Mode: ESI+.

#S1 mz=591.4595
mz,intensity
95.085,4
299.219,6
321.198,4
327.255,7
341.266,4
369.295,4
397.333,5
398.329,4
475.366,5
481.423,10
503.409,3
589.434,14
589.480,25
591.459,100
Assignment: Assigned ions: 503.409 C32H55O4+, 299.219 C15H32NaO4+, 95.085 C7H11+. Best ion formula, uncertain: C34H64NaO6+. tR 12.0 min.

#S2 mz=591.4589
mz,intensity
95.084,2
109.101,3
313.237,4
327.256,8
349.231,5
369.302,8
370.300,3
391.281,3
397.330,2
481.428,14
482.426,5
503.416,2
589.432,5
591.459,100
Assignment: Composition C34H64NaO6+; not identified further. A better scan would help confirm this. tR 12.1 min.

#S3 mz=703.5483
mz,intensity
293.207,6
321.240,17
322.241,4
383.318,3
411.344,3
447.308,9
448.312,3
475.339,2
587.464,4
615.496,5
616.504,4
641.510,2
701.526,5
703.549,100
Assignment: Best ion formula, uncertain: C41H76NaO7+. tR 12.1 min.

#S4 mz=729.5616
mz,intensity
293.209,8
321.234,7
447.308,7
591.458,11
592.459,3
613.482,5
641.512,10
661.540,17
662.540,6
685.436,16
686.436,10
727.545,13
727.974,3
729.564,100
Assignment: Best ion formula, uncertain: C43H78NaO7+. A better scan would help confirm this. tR 12.1 min.

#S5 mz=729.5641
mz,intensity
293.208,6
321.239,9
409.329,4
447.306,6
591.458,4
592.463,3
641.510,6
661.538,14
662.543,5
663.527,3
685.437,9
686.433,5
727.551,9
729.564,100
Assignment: Best ion formula, uncertain: C43H78NaO7+. tR 12.2 min.

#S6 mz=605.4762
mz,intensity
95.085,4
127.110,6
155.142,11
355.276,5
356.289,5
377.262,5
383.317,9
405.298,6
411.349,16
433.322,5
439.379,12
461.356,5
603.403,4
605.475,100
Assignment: Composition C35H66NaO6+; not identified further. A better scan would help confirm this. tR 12.3 min.

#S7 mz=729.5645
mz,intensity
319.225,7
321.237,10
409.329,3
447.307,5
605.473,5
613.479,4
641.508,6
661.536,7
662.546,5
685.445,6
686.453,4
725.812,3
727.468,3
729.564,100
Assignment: Best ion formula, uncertain: C43H78NaO7+. A better scan would help confirm this. (p = 0.85). tR 12.4 min.

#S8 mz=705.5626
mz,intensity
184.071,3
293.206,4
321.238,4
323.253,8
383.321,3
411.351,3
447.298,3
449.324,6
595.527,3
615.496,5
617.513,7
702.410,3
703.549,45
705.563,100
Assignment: Best ion formula, uncertain: C41H78NaO7+. A better scan would help confirm this. tR 12.4 min.

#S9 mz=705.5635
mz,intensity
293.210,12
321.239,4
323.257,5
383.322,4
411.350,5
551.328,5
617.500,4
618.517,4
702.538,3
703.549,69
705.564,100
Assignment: Best ion formula, uncertain: C41H78NaO7+. A better scan would help confirm this. tR 12.4 min.

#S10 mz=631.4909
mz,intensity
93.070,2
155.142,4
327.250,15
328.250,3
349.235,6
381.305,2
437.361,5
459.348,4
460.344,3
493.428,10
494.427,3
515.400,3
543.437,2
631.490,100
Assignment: Best ion formula, uncertain: C37H68NaO6+. tR 12.4 min.

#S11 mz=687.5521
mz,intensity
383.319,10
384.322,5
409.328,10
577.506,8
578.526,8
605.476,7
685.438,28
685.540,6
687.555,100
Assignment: Best ion formula, uncertain: C41H76NaO6+. A better scan would help confirm this. tR 12.5 min.

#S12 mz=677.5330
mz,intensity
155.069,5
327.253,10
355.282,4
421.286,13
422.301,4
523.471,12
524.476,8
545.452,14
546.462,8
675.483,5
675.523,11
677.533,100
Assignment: Best ion formula, uncertain: C39H74NaO7+. tR 12.6 min.

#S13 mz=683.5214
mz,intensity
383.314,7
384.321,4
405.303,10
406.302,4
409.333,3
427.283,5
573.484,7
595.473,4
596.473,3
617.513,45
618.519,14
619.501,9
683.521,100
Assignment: Best ion formula, uncertain: C41H72NaO6+. tR 12.7 min.

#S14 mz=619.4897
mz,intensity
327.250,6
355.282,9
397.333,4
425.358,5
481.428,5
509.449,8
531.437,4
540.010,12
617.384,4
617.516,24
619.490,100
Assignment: Best ion formula, uncertain: C36H68NaO6+. tR 12.7 min.

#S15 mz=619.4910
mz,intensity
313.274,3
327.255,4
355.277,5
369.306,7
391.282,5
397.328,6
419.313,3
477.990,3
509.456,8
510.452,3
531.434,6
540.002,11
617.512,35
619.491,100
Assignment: Assigned ions: 509.456 C32H61O4+, 419.313 C24H44NaO4+, 397.328 C22H46NaO4+, 391.282 C22H40NaO4+, 313.274 C19H37O3+. Composition C36H68NaO6+; not identified further. tR 12.7 min.

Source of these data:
Source given for the study: food metagenome
Mass spectrometer: maXis
Material: food and beverage
Method: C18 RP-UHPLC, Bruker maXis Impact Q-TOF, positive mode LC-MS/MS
Extract: ethanol
Title: Global Foodomics dataset 3500
MassIVE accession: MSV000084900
